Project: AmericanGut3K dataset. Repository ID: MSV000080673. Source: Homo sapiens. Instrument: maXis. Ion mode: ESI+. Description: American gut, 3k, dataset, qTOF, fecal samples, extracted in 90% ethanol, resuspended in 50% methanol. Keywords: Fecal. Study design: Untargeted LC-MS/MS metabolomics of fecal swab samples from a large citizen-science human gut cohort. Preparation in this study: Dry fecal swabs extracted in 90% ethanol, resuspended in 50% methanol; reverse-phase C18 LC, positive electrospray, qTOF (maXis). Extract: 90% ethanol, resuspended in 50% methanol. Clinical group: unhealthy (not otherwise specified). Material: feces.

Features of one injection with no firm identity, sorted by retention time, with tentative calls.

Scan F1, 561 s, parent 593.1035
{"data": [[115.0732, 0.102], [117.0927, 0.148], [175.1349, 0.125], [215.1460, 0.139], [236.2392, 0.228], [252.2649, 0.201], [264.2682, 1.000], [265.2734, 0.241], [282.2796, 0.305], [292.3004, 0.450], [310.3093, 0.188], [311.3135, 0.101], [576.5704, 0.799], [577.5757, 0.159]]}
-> No formula scored well. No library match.

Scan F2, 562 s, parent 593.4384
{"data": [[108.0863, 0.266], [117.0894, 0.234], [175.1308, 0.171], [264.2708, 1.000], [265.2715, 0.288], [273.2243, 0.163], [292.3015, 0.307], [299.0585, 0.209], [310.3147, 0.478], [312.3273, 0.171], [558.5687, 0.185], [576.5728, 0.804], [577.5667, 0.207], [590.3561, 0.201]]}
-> Ion formula probably C30H61N2O9+. This scan alone may not settle the call. Some main peaks are unassigned, so the spectrum may be mixed.

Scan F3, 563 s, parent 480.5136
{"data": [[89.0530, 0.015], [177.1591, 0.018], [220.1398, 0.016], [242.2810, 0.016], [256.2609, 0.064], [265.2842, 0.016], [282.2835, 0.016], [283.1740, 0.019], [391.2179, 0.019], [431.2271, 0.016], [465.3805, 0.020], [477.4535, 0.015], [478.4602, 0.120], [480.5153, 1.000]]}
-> Ion formula probably C32H66NO+.

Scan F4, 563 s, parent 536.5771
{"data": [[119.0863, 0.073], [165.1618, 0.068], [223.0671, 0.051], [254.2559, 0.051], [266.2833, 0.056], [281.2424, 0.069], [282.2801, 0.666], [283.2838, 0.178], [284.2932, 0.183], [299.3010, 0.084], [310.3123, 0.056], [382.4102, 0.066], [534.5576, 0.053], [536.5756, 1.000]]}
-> Ion formula probably C36H74NO+.
Peaks: m/z 266.2833 C18H36N+; m/z 282.2801 C18H36NO+; m/z 284.2932 C18H38NO+; m/z 536.5756 C36H74NO+ precursor
Candidates for C36H73NO [M+H]+, with the chance of each: 0.38 N-octadecyloctadecan-1-imine oxide, CCCCCCCCCCCCCCCCCC=[N+]([O-])CCCCCCCCCCCCCCCCCC; 0.05 N-octadecyloctadecanamide, CCCCCCCCCCCCCCCCCCNC(=O)CCCCCCCCCCCCCCCCC; 0.57 not listed

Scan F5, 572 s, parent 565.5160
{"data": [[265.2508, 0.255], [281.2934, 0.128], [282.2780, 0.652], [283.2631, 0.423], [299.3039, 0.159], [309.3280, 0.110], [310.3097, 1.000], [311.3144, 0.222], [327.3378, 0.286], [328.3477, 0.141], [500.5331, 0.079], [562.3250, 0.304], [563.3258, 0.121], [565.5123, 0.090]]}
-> Ion formula probably C36H69O4+. This scan alone may not settle the call. Some main peaks are unassigned, so the spectrum may be mixed.

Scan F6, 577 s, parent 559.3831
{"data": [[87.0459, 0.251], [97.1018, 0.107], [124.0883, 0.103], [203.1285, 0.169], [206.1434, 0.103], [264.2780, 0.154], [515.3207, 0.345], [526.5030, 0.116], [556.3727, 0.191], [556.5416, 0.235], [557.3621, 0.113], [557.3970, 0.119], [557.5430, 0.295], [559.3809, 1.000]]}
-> By mass alone: 97.1018 C7H13+. No formula scored well. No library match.

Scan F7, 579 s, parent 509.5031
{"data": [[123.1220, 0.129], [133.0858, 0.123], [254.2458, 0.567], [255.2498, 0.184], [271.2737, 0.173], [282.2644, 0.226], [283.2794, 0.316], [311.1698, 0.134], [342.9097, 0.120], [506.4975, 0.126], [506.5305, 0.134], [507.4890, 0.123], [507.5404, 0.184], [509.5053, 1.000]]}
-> Ion formula probably C32H65N2O2+. This scan alone may not settle the call.

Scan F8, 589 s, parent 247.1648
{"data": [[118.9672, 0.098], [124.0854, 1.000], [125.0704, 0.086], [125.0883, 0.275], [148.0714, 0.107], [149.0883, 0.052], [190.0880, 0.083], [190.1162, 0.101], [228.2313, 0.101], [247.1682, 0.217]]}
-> Ion formula probably C12H19N6+. This scan alone may not settle the call. Some main peaks are unassigned, so the spectrum may be mixed.

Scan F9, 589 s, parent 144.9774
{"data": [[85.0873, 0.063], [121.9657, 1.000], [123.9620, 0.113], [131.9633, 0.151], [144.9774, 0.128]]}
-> Reads as inorganic or metal-containing ion. This scan alone may not settle the call.

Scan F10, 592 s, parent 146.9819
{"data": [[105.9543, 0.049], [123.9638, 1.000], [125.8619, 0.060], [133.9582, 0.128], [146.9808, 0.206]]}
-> Reads as inorganic or metal-containing ion. This scan alone may not settle the call.

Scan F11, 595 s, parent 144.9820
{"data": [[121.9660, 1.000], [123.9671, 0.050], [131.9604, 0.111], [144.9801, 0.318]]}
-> Reads as inorganic or metal-containing ion.

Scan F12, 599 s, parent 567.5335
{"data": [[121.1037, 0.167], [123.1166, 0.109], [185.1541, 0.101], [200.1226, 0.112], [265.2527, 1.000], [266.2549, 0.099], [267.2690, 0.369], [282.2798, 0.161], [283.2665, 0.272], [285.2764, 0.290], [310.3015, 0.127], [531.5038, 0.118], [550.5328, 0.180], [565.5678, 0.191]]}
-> Ion formula probably C36H71O4+.
Peaks: m/z 123.1166 C9H15+; m/z 185.1541 C11H21O2+; m/z 265.2527 C18H33O+; m/z 267.2690 C18H35O+; m/z 285.2764 C18H37O2+

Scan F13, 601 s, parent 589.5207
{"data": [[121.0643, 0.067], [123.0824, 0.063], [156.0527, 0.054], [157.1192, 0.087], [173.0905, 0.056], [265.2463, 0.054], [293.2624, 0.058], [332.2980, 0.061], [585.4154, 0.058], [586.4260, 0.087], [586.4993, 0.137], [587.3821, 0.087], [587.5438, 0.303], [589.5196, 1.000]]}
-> Ion formula probably C36H70NaO4+. This ion alone may not settle the call.

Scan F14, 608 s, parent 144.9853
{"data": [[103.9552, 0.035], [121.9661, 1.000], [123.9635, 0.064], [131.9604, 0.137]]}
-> Reads as inorganic or metal-containing ion. This scan alone may not settle the call.

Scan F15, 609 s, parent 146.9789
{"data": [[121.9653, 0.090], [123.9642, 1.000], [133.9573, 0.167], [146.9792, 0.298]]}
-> Reads as inorganic or metal-containing ion.

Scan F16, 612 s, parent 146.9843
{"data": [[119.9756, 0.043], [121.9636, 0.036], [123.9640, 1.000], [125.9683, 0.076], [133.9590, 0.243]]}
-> Reads as inorganic or metal-containing ion.

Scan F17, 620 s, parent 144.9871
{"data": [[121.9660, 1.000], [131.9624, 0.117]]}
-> Reads as inorganic or metal-containing ion.

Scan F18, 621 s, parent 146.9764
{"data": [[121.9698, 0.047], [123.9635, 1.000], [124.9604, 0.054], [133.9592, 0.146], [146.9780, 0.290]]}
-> Reads as inorganic or metal-containing ion.

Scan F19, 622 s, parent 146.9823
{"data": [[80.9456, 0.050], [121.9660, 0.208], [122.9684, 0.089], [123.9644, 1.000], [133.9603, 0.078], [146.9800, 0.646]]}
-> Reads as inorganic or metal-containing ion.

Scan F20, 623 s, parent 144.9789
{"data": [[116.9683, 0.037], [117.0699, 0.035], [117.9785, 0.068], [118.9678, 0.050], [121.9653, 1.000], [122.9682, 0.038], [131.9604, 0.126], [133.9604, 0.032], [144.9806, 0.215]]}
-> Reads as inorganic or metal-containing ion.

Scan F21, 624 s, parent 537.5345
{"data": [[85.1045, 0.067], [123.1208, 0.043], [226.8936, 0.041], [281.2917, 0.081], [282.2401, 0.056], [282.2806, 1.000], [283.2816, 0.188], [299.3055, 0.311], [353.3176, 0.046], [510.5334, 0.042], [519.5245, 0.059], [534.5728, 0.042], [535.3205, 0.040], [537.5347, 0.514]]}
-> The ion is C34H69N2O2+. This scan alone may not settle the call.

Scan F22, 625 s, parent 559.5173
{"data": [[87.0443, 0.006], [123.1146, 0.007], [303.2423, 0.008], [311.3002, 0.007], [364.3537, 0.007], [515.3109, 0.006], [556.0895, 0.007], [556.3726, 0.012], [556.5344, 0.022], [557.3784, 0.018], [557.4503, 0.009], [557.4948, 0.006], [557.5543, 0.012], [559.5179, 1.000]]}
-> Ion formula probably C34H68N2NaO2+. This ion alone may not settle the call.

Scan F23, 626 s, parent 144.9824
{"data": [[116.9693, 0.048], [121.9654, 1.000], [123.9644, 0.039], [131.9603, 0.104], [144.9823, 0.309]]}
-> Reads as inorganic or metal-containing ion.

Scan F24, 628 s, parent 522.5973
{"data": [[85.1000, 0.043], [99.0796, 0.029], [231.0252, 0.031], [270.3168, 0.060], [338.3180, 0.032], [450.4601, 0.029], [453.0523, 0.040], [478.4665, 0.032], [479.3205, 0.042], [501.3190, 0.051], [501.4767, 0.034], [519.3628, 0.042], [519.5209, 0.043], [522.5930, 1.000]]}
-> Ion formula probably C36H76N+.

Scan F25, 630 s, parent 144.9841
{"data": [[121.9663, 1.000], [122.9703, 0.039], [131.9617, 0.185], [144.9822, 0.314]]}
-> Reads as inorganic or metal-containing ion.
